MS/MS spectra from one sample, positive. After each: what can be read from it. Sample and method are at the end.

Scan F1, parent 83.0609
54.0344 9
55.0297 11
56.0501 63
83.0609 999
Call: Ion formula probably C4H7N2+. Likely class: Azoles. Elutes at 656 s. CE 30.
Candidates for C4H6N2 [M+H]+, with the chance of each: Fomepizole, Cc1cn[nH]c1: 0.32; 4-methylimidazole, Cc1cnc[nH]1: 0.12; 1-Methylimidazole, Cn1ccnc1: 0.04; 2-Methylimidazole, Cc1ncc[nH]1: 0.04; something else: 0.48

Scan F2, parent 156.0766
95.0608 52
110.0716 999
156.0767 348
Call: [M+H]+ of C6H9N3O2; a weak lead is histidine, NC(Cc1c[nH]cn1)C(=O)O or something close to it. Likely class: Carboxylic acids and derivatives. Elutes at 656 s. CE 30.
Candidates for C6H9N3O2 [M+H]+, with the chance of each: histidine, NC(Cc1c[nH]cn1)C(=O)O: 0.47; something else: 0.53

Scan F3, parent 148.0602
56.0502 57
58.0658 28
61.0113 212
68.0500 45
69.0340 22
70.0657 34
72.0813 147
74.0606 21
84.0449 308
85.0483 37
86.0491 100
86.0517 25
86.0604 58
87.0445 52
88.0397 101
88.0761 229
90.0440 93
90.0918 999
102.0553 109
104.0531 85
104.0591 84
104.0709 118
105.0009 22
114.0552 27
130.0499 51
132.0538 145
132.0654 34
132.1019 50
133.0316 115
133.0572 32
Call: C5H10NO4+; most likely C5H9NO4 as [M+H]+. No structure assigned. Much of the strong signal is not assigned to this ion. Elutes at 657 s. CE 30.

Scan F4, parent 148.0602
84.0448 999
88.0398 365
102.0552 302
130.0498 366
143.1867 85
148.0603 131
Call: [M+H]+ of C5H9NO4; best candidate, uncertain: glutamic acid, NC(CCC(=O)O)C(=O)O. Likely class: Carboxylic acids and derivatives. Elutes at 656 s. CE 30.
Candidates for C5H9NO4 [M+H]+, with the chance of each: glutamic acid, NC(CCC(=O)O)C(=O)O: 0.51; CC(N)(CC(=O)O)C(=O)O: 0.08; 3-Aminopentanedioic acid, NC(CC(=O)O)CC(=O)O: 0.07; N-methyl-d-aspartic acid, CNC(CC(=O)O)C(=O)O: 0.03; something else: 0.31

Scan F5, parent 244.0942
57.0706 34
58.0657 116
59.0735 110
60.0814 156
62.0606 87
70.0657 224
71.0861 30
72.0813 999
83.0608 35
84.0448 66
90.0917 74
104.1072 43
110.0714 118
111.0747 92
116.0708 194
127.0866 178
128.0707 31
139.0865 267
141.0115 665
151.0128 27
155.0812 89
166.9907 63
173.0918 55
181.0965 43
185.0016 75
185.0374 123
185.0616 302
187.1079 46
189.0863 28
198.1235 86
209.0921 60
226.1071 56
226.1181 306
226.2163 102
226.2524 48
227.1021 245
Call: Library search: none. No formula scored well. Small ions: 155.0812 C7H11N2O2+, 139.0865 C7H11N2O+, 127.0866 C6H11N2O+, 116.0708 C5H10NO2+, 110.0714 C5H8N3+. The spectrum may be mixed. Elutes at 656 s. CE 30.

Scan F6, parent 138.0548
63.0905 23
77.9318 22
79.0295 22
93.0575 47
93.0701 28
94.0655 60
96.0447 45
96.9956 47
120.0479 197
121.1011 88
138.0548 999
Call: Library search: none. No formula scored well. Precursor loses CO2 to 94.0655. Small ions: 96.0447 C5H6NO+, 94.0655 C6H8N+, 79.0295 C4H3N2+. The spectrum may be mixed. Elutes at 655 s. CE 30.

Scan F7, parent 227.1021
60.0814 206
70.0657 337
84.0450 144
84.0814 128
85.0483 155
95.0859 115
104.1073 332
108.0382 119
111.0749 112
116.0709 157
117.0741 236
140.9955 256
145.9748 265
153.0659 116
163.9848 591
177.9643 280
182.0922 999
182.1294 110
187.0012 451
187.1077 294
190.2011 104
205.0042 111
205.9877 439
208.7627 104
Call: Ion formula probably C10H15N2O4+. This spectrum alone may not be enough to confirm it. Much of the strong signal is not assigned to this ion. Elutes at 657 s. CE 30.

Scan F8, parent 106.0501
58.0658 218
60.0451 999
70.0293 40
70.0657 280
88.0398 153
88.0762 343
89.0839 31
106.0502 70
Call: Likely SERINE, NC(CO)C(=O)O (C3H7NO3, [M+H]+). Likely class: Carboxylic acids and derivatives. Elutes at 656 s. CE 30.
Candidates for C3H7NO3 [M+H]+, with the chance of each: SERINE, NC(CO)C(=O)O: 0.85; something else: 0.15

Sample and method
Species: Mus musculus
Instrument: Thermo Q Exactive HF-X Orbitrap
Run details: method: HILIC positive mode; treatment: fed (control); extract: acetonitrile/methanol/water 4/4/2; material: Liver; genotype: wild type
Dataset: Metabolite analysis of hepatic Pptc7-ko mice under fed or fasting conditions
